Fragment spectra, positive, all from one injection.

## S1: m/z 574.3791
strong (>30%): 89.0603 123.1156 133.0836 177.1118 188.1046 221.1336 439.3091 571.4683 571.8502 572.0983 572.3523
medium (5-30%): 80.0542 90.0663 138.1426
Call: Small ions: 89.0603 C4H9O2+. Often a marker: 89.0603 (polyethylene glycol unit); isomers are possible. Retention 6.7 min.

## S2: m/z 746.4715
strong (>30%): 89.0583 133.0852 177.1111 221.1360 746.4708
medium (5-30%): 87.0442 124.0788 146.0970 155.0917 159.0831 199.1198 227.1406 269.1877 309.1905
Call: Small ions: 155.0917 C6H11N4O+, 146.0970 C10H12N+, 87.0442 C4H7O2+. Retention 5.1 min.

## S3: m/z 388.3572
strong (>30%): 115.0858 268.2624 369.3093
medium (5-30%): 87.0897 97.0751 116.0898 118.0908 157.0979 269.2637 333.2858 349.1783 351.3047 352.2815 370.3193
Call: Tentative composition C26H46NO+. Retention 5.4 min.

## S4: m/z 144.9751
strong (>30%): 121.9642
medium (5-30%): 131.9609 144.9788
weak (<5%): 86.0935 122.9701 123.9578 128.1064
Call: Reads as inorganic or metal-containing ion. Retention 9.7 min.

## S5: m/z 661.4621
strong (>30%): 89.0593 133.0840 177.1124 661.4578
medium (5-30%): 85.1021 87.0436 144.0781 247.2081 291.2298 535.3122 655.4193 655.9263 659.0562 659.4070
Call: Small ions: 89.0593 C4H9O2+, 87.0436 C4H7O2+. Often a marker: 89.0593 (polyethylene glycol unit); isomers are possible. Retention 6.4 min.

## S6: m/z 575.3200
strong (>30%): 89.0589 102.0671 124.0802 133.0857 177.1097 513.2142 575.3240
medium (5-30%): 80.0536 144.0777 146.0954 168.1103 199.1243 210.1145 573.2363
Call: Small ions: 146.0954 C10H12N+, 89.0589 C4H9O2+. Often a marker: 89.0589 (polyethylene glycol unit); isomers are possible. Retention 5.1 min.

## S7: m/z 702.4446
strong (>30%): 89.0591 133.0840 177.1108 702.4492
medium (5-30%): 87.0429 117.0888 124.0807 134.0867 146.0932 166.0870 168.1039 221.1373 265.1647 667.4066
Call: Mass differences fit H2O + NH3 to 667.4066. Small ions: 89.0591 C4H9O2+, 87.0429 C4H7O2+. Often a marker: 89.0591 (polyethylene glycol unit); isomers are possible. Retention 5.1 min.

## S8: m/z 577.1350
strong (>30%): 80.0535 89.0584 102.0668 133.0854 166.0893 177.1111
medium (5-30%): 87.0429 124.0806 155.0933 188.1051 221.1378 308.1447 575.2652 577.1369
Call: Tentative composition C30H25O12+. This ion alone may not settle the call. Retention 5.2 min.

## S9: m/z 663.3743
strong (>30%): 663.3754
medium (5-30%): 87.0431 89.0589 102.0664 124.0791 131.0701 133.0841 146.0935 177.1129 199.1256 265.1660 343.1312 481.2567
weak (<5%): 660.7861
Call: Small ions: 89.0589 C4H9O2+, 87.0431 C4H7O2+. Often a marker: 89.0589 (polyethylene glycol unit); isomers are possible. Retention 5.1 min.

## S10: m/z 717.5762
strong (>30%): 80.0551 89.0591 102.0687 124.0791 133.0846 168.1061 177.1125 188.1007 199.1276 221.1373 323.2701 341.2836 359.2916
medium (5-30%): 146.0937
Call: The ion at 359.2916 would be the monomer if this is a proton-bound dimer. Small ions: 89.0591 C4H9O2+. Often a marker: 89.0591 (polyethylene glycol unit); isomers are possible. Retention 5.0 min.

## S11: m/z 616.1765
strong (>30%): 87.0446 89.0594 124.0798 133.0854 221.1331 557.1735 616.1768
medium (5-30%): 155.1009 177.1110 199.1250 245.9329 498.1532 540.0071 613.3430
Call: Small ions: 89.0594 C4H9O2+, 87.0446 C4H7O2+. Often a marker: 89.0594 (polyethylene glycol unit); isomers are possible. Retention 5.4 min.

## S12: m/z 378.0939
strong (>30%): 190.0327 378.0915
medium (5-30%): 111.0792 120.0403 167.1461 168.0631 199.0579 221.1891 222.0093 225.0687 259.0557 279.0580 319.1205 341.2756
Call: Tentative formulas, best first: C17H20N3O3S2+ 0.58. If right, neutral C17H19N3O3S2, [M+H]+. Under C17H20N3O3S2+: peaks explained: 279.0580 C16H11N2OS+, 259.0557 C10H15N2O2S2+, 225.0687 C10H13N2O2S+, 199.0579 C13H11S+, 190.0327 C10H8NOS+. Retention 5.6 min.

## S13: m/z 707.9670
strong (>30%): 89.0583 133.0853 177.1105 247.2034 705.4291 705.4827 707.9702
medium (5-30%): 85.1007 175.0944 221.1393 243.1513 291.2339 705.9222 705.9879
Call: Small ions: 85.1007 C6H13+. Retention 6.4 min.

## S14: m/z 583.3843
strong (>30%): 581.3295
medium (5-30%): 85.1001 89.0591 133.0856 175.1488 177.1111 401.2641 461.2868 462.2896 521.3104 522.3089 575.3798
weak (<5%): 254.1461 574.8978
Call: Small ions: 89.0591 C4H9O2+, 85.1001 C6H13+. Retention 6.7 min.

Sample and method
Organism or sample type: Homo sapiens
Acquired on: maXis
Study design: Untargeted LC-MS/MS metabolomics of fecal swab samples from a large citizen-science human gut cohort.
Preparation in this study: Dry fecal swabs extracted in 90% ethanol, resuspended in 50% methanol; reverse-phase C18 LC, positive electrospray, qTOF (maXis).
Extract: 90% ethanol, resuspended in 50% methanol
Clinical group: unhealthy (not otherwise specified)
Material: feces
Study: AmericanGut3K dataset
